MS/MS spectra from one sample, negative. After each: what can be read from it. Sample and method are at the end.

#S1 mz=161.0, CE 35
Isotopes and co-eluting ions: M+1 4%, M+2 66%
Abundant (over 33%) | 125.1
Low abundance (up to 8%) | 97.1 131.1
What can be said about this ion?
Ion formula probably C6H3Cl2O-. This scan alone may not settle the call. Retention 45.3 min.

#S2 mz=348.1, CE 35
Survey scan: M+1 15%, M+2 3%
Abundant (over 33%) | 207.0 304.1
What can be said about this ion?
Tentatively Ampicillin, CC1(C)SC2C(NC(=O)C(N)c3ccccc3)C(=O)N2C1C(=O)O or a related isomer (C16H19N3O4S, [M-H]-). This scan alone may not settle the call. (p = 0.56). Retention 45.3 min.
Structure candidates for C16H19N3O4S [M-H]-, most likely first: Ampicillin, CC1(C)SC2C(NC(=O)C(N)c3ccccc3)C(=O)N2C1C(=O)O (0.56); CC1(C)SC2CN(NC(=O)Cc3ccccc3)C(=O)N2C1C(=O)O (0.06); Penicillin T, CC1(C)SC2C(NC(=O)Cc3ccc(N)cc3)C(=O)N2C1C(=O)O (0.06); cephradine, CC1=C(C(=O)O)N2C(=O)C(NC(=O)C(N)C3=CCC=CC3)C2SC1 (0.04); something else (0.28)

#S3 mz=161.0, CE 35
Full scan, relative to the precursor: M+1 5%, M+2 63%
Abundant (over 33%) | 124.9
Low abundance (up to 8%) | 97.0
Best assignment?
Ion formula probably C6H3Cl2O-. Possibly formed in the source. Retention 45.2 min.

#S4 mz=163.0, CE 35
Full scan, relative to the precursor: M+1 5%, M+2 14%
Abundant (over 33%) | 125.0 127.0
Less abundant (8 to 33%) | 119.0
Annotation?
Ion formula probably C6H3Cl2O-. The selected precursor is its M+2 isotope peak. Retention 45.2 min.

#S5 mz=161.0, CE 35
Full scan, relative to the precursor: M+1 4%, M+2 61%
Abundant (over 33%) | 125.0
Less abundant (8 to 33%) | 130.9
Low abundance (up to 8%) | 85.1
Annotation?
Ion formula probably C6H3Cl2O-. This scan alone may not settle the call. Retention 45.2 min.

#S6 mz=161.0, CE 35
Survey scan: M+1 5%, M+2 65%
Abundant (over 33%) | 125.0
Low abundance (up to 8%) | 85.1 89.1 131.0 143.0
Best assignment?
The ion is C6H3Cl2O-. Possibly formed in the source. Retention 45.0 min.

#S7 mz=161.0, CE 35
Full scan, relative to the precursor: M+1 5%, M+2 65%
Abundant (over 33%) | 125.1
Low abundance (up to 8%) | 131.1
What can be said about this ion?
Ion formula probably C6H3Cl2O-. This scan alone may not settle the call. Retention 45.3 min.

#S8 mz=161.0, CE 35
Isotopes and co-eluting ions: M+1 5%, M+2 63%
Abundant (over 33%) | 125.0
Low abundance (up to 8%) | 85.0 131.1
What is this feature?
Ion formula probably C6H3Cl2O-. This scan alone may not settle the call. Retention 45.2 min.

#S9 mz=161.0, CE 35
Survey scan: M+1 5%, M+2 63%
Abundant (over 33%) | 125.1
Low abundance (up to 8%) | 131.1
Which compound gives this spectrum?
Ion formula probably C6H3Cl2O-. This scan alone may not settle the call. Retention 45.1 min.

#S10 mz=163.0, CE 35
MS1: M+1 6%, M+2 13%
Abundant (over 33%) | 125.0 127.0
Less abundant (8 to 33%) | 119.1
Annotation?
Ion formula probably C6H3Cl2O-. The selected precursor is its M+2 isotope peak. Retention 45.2 min.

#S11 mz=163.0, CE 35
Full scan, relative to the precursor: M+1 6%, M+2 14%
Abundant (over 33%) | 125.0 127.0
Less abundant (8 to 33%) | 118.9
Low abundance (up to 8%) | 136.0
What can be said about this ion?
Ion formula probably C6H3Cl2O-. The selected precursor is its M+2 isotope peak. Retention 45.2 min.

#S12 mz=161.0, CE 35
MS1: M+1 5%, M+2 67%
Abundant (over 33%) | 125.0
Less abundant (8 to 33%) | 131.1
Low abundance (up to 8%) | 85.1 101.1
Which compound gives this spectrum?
Ion formula probably C6H3Cl2O-. This scan alone may not settle the call. Retention 45.1 min.

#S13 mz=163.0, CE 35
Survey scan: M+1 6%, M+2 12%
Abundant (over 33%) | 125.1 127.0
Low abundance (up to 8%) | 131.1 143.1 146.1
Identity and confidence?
Ion formula probably C6H3Cl2O-. The selected precursor is its M+2 isotope peak. Retention 45.3 min.

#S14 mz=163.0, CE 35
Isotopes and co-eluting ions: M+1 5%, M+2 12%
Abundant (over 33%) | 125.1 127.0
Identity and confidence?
Ion formula probably C6H3Cl2O-. The selected precursor is its M+2 isotope peak. Retention 45.3 min.

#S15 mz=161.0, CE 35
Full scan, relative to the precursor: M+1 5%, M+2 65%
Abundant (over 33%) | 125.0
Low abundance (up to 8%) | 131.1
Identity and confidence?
Ion formula probably C6H3Cl2O-. This scan alone may not settle the call. Retention 45.2 min.

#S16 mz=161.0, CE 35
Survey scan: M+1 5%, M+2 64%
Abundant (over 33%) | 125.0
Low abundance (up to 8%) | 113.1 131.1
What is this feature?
Ion formula probably C6H3Cl2O-. This scan alone may not settle the call. Retention 45.1 min.

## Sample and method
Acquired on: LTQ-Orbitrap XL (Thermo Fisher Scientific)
Sample: blank or medium control
Project: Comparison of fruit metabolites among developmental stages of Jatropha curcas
